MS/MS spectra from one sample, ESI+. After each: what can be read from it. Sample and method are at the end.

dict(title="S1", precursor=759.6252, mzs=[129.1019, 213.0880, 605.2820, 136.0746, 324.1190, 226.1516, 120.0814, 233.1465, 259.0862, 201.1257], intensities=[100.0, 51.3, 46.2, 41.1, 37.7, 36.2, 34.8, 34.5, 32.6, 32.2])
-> Fragments with one fitting formula: 120.0814 C8H10N+. Often a marker: 120.0814 (phenylalanine immonium); isomers are possible. No confident formula. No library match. Retention 290 s.

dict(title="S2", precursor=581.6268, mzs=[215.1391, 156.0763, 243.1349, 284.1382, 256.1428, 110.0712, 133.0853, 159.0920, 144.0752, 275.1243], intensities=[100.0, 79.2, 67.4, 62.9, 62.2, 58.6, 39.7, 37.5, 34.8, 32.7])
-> Fragments with one fitting formula: 144.0752 C5H10N3O2+. No confident formula. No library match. Retention 295 s.

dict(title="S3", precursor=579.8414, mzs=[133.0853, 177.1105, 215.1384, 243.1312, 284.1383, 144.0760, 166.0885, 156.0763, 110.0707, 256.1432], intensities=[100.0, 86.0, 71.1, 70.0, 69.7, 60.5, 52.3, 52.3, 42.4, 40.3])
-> No confident formula. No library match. Retention 296 s.

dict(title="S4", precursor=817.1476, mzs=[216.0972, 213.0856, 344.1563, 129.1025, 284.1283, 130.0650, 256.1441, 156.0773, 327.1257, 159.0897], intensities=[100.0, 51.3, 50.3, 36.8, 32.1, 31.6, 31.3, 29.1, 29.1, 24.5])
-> Fragments with one fitting formula: 130.0650 C9H8N+. Often a marker: 130.0650 (indole methylene); isomers are possible. No confident formula. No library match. Retention 297 s.

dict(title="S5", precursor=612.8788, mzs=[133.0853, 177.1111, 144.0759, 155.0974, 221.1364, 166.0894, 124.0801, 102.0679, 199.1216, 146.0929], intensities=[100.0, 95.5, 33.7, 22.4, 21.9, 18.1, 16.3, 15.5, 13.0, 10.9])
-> No confident formula. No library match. Retention 302 s.

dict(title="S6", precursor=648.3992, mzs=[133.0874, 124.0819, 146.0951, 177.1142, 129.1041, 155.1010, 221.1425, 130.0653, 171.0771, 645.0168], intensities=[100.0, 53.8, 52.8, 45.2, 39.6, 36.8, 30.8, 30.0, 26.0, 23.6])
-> Fragments with one fitting formula: 130.0653 C9H8N+. Often a marker: 130.0653 (indole methylene); isomers are possible. No confident formula. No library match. Retention 310 s.

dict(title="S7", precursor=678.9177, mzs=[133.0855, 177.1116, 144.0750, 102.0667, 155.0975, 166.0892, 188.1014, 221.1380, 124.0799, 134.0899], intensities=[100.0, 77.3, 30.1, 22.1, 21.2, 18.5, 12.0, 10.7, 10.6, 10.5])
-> Fragments with one fitting formula: 144.0750 C5H10N3O2+. No confident formula. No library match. Retention 311 s.

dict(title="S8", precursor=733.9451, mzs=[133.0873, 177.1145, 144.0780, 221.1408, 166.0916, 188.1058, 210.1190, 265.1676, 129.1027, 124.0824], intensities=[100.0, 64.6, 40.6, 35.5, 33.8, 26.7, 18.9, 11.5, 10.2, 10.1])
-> No confident formula. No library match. Retention 316 s.

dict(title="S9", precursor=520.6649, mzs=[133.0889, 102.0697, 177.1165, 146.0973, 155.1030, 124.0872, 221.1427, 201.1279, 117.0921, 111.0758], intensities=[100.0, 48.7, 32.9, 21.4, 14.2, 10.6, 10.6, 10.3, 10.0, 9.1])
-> No confident formula. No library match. Retention 324 s.

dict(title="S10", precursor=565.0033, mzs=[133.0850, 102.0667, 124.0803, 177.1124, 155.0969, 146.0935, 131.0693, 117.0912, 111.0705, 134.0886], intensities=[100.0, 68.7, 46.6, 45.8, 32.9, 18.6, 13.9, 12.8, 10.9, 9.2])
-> Fragments with one fitting formula: 117.0912 C6H13O2+. No confident formula. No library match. Retention 330 s.

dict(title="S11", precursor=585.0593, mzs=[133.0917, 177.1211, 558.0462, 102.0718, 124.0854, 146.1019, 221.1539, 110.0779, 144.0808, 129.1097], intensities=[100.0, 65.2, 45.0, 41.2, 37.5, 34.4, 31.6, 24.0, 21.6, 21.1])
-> Losses from the precursor: HCN to 558.0462. Fragments with one fitting formula: 144.0808 C10H10N+. No confident formula. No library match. Retention 333 s.

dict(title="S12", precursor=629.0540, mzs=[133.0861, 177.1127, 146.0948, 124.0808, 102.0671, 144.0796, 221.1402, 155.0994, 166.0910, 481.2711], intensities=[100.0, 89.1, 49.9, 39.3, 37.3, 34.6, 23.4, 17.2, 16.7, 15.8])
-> Fragments with one fitting formula: 133.0861 C6H13O3+. Often a marker: 133.0861 (polyethylene glycol unit); isomers are possible. No confident formula. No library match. Retention 337 s.

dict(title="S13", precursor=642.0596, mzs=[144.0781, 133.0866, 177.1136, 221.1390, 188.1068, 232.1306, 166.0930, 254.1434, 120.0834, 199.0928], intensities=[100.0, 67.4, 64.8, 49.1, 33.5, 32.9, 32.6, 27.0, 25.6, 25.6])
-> No confident formula. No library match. Retention 338 s.

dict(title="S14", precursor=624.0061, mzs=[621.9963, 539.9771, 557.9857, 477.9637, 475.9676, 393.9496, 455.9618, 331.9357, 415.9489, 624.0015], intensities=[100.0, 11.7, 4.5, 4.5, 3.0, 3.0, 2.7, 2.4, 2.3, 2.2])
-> Likely inorganic or metal-containing ion. Retention 339 s.

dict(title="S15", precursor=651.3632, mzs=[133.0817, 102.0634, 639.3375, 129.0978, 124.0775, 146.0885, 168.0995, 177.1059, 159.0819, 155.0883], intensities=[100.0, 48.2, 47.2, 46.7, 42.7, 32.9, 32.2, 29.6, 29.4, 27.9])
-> No confident formula. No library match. Retention 341 s.

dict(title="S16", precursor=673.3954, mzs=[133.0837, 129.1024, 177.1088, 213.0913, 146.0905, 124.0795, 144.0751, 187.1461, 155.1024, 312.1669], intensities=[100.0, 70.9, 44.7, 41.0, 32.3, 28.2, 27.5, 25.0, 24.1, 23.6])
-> Fragments with one fitting formula: 144.0751 C5H10N3O2+. No confident formula. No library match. Retention 342 s.

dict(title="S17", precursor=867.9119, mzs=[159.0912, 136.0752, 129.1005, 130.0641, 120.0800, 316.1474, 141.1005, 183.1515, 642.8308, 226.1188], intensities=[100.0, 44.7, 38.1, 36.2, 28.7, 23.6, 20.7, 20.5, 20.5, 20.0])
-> Fragments with one fitting formula: 120.0800 C8H10N+. Often a marker: 120.0800 (phenylalanine immonium); isomers are possible. No confident formula. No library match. Retention 349 s.

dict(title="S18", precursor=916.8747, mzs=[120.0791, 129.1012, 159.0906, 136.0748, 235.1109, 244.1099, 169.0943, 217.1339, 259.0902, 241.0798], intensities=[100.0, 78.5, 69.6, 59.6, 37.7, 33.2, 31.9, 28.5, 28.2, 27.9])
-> Fragments with one fitting formula: 159.0906 C10H11N2+. Often a marker: 159.0906 (tryptophan immonium); isomers are possible. No confident formula. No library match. Retention 350 s.

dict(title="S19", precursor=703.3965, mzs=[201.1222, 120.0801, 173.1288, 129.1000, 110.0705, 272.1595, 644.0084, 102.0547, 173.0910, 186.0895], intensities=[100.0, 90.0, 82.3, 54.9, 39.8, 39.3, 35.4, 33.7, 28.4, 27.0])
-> Fragments with one fitting formula: 120.0801 C8H10N+, 102.0547 C4H8NO2+. Often a marker: 120.0801 (phenylalanine immonium); isomers are possible. No confident formula. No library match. Retention 352 s.

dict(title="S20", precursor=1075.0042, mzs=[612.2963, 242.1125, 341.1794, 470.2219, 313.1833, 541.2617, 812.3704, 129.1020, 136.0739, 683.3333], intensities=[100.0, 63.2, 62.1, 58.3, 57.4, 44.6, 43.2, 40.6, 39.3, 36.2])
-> No confident formula. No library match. Retention 358 s.

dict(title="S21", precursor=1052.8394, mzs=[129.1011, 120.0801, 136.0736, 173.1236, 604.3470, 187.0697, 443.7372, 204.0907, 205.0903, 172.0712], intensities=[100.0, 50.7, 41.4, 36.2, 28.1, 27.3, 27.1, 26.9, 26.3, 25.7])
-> Fragments with one fitting formula: 120.0801 C8H10N+. Often a marker: 120.0801 (phenylalanine immonium); isomers are possible. No confident formula. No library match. Retention 365 s.

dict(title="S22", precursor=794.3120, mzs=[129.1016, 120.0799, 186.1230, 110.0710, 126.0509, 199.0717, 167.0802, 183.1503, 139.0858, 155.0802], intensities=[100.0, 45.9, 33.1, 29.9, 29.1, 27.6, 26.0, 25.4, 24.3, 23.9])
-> Fragments with one fitting formula: 120.0799 C8H10N+. Often a marker: 120.0799 (phenylalanine immonium); isomers are possible. No confident formula. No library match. Retention 368 s.

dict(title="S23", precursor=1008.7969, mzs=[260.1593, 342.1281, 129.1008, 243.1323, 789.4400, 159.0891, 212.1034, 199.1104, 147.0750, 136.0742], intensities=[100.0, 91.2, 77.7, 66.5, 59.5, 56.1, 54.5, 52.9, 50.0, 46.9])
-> Fragments with one fitting formula: 147.0750 C5H11N2O3+. No confident formula. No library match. Retention 372 s.

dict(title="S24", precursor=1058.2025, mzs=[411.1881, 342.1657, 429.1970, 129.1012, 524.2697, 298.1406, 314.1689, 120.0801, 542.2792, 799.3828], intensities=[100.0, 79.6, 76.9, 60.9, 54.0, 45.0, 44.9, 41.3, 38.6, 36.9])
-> Fragments with one fitting formula: 120.0801 C8H10N+. Often a marker: 120.0801 (phenylalanine immonium); isomers are possible. No confident formula. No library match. Retention 379 s.

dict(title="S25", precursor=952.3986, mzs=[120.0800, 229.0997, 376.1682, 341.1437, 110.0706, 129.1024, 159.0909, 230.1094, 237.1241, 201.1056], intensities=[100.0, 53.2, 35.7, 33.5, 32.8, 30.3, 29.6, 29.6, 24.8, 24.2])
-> Fragments with one fitting formula: 159.0909 C10H11N2+, 120.0800 C8H10N+. Often a marker: 159.0909 (tryptophan immonium), 120.0800 (phenylalanine immonium); isomers are possible. No confident formula. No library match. Retention 379 s.

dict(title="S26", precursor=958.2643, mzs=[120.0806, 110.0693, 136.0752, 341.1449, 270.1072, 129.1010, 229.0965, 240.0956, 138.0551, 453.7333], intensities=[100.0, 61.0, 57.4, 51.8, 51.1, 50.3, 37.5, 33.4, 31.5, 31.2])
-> Ion formula probably C45H49KN3O18+. Another ion of the same compound would help confirm this. Retention 382 s.
Peak assignments: 120.0806 C8H10N+; 136.0752 C8H10NO+; 138.0551 C7H8NO2+; 240.0956 C10H14N3O4+

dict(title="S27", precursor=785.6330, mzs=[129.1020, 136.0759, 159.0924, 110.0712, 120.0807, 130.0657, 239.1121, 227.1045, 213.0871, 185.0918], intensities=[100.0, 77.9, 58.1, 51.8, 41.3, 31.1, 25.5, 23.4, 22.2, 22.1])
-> Fragments with one fitting formula: 136.0759 C8H10NO+, 130.0657 C9H8N+, 120.0807 C8H10N+. Often a marker: 136.0759 (tyrosine immonium), 130.0657 (indole methylene), 120.0807 (phenylalanine immonium); isomers are possible. No confident formula. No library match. Retention 391 s.

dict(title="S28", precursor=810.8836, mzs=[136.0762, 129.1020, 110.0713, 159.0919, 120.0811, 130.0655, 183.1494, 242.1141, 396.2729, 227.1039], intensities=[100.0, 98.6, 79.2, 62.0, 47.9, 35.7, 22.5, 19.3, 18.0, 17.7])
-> Fragments with one fitting formula: 136.0762 C8H10NO+, 130.0655 C9H8N+, 120.0811 C8H10N+. Often a marker: 136.0762 (tyrosine immonium), 130.0655 (indole methylene), 120.0811 (phenylalanine immonium); isomers are possible. No confident formula. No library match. Retention 392 s.

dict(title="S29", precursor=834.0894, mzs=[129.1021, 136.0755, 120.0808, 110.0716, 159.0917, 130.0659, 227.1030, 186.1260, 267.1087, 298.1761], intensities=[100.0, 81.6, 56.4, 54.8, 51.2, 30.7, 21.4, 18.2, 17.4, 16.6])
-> Fragments with one fitting formula: 120.0808 C8H10N+. Often a marker: 120.0808 (phenylalanine immonium); isomers are possible. No confident formula. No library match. Retention 392 s.

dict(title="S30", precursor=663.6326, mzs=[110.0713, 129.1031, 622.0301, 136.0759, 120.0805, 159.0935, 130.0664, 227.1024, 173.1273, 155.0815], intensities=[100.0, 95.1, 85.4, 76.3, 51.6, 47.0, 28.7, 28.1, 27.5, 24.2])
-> Fragments with one fitting formula: 136.0759 C8H10NO+, 120.0805 C8H10N+. Often a marker: 136.0759 (tyrosine immonium), 120.0805 (phenylalanine immonium); isomers are possible. No confident formula. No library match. Retention 392 s.

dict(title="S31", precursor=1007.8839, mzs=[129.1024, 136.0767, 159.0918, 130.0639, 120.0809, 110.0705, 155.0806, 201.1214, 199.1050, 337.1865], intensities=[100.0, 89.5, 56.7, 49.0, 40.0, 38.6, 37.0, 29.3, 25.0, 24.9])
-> Fragments with one fitting formula: 120.0809 C8H10N+. Often a marker: 120.0809 (phenylalanine immonium); isomers are possible. No confident formula. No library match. Retention 393 s.

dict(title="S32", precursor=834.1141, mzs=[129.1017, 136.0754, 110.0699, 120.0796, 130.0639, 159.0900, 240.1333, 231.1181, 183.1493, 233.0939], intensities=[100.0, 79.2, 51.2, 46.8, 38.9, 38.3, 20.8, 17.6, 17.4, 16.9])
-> No confident formula. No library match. Retention 393 s.

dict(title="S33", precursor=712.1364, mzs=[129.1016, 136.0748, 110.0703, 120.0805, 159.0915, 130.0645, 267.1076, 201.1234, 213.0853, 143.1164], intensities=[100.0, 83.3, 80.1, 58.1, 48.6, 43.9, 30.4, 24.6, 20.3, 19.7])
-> Fragments with one fitting formula: 130.0645 C9H8N+, 120.0805 C8H10N+. Often a marker: 130.0645 (indole methylene), 120.0805 (phenylalanine immonium); isomers are possible. No confident formula. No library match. Retention 393 s.

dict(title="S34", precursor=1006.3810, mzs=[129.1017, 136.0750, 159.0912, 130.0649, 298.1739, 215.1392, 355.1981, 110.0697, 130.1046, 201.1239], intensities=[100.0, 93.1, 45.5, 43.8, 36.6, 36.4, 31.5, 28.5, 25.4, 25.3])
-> Fragments with one fitting formula: 130.0649 C9H8N+. Often a marker: 130.0649 (indole methylene); isomers are possible. No confident formula. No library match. Retention 394 s.

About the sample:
Organism or sample type: Homo sapiens
MS platform: maXis
Sample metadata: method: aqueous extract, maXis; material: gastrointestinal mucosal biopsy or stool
Title: Human dataset
